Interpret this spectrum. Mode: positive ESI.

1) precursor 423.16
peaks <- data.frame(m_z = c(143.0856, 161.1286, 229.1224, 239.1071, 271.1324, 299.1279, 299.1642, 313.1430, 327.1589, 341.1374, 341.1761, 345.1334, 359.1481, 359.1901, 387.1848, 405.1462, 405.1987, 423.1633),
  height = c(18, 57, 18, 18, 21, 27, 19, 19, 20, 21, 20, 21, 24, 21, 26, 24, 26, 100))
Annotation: Likely calcium adduct ion: CaC16H33NO7S+. This scan alone may not settle the call. Observed at 6.2 min.

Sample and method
Source given for the study: environmental samples
Acquired on: Q Exactive
Extract: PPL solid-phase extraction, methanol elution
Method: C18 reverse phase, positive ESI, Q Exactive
Material: seawater dissolved organic matter
Study: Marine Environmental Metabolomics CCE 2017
